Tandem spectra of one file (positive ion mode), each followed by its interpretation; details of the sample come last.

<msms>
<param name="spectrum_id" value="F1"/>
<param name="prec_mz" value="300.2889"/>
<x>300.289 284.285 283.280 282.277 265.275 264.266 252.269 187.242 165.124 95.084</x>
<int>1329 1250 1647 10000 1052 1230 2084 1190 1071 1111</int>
<annotation>"precursor" "" "" "C18H36NO+ loss of H2O" "" "C18H34N+ loss of 2 H2O" "C17H34N+ loss of CH4O2" "" "" "C7H11+"</annotation>
</msms>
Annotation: Likely formula C18H37NO2 ([M+H]+, ion C18H38NO2+). (p = 0.89). Elutes at 5.7 min.

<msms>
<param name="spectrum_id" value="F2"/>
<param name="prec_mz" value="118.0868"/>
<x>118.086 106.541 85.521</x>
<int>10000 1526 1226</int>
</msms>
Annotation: Ion formula C5H12NO2+; adduct and structure open. A better scan would help confirm this. Elutes at 5.7 min.

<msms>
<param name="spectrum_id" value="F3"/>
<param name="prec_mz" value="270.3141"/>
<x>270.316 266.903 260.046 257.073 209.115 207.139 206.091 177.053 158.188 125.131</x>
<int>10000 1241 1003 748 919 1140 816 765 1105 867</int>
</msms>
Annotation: Tentative composition C18H40N+. A better scan would help confirm this. Elutes at 5.7 min.

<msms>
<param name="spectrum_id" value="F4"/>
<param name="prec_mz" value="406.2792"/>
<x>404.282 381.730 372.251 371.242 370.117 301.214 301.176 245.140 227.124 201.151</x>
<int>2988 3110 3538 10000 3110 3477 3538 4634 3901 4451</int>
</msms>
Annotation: Ion formula C20H40NO7+; adduct and structure open. A better scan would help confirm this. Some main peaks are unassigned, so the spectrum may be mixed. Elutes at 5.7 min.

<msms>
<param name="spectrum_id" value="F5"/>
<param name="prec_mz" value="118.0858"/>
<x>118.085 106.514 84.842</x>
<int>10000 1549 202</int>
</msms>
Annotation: Tentative composition C5H12NO2+. A better scan would help confirm this. Elutes at 5.8 min.

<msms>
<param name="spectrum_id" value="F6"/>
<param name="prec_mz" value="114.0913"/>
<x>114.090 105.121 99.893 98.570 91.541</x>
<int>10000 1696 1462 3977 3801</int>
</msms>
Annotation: Ion formula C6H12NO+; adduct and structure open. A better scan would help confirm this. Some main peaks are unassigned, so the spectrum may be mixed. Elutes at 5.8 min.

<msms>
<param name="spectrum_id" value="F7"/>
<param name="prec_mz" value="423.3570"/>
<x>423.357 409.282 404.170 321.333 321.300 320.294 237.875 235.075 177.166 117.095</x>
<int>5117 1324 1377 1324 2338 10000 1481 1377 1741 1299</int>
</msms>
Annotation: Tentative composition C25H47N2O3+. A better scan would help confirm this. Elutes at 5.8 min.

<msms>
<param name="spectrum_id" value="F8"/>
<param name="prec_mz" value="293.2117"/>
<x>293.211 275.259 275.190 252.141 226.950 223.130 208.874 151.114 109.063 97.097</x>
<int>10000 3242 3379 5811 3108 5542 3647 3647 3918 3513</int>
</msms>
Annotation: Tentative composition C18H29O3+. This spectrum alone may not be enough to confirm it. Some main peaks are unassigned, so the spectrum may be mixed. Elutes at 5.8 min.

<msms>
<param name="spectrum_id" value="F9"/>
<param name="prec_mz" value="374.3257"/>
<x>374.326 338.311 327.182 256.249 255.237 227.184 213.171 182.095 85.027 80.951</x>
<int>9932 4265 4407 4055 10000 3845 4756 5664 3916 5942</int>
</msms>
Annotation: Tentative composition C21H44NO4+. A better scan would help confirm this. Some main peaks are unassigned, so the spectrum may be mixed. Elutes at 5.8 min.

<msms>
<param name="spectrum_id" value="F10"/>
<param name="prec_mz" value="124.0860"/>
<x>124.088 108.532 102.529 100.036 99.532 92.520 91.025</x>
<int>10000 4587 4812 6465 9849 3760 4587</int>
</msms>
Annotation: Ion formula C6H10N3+; adduct and structure open. A better scan would help confirm this. Some main peaks are unassigned, so the spectrum may be mixed. Elutes at 5.8 min.

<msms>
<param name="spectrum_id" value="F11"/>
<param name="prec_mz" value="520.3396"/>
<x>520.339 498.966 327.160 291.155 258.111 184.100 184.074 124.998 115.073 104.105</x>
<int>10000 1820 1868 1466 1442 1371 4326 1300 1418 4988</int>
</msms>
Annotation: Tentative composition C26H51NO7P+. Elutes at 5.8 min.

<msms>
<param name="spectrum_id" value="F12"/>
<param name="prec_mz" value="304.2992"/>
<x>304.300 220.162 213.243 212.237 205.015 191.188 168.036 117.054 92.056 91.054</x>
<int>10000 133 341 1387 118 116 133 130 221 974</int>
<annotation>"precursor" "" "" "C14H30N+ loss of C7H8" "" "" "" "" "" "C7H7+"</annotation>
</msms>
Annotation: Ion formula C21H38N+; adduct and structure open. Likely class: Benzene and substituted derivatives. A better scan would help confirm this. (p = 0.93). Elutes at 5.9 min.

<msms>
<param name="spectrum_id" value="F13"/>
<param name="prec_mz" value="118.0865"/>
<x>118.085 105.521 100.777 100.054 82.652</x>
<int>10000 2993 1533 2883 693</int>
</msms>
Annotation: Tentative composition C5H12NO2+. A better scan would help confirm this. Elutes at 5.9 min.

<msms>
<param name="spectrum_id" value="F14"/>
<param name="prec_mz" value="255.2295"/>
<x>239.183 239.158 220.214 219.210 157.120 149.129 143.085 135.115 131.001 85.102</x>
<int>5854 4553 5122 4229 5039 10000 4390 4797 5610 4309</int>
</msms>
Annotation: Tentative composition C16H31O2+. A better scan would help confirm this. Some main peaks are unassigned, so the spectrum may be mixed. Elutes at 5.9 min.

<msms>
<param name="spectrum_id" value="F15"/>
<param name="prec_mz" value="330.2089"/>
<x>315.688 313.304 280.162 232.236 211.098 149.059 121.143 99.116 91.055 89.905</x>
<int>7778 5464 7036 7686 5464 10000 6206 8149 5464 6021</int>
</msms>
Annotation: Fragments with one fitting formula: 99.116 C7H15+, 91.055 C7H7+. Commonly read as 91.055 (benzyl or tropylium), though other structures fit. Elutes at 5.9 min.

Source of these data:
Species: Homo sapiens
MS platform: maXis
Sample metadata: material: skin swab, Arm; time: week 8.5; clinical group: healthy; method: C18 positive ESI, maXis Q-TOF; treatment: personal products resumed
Dataset: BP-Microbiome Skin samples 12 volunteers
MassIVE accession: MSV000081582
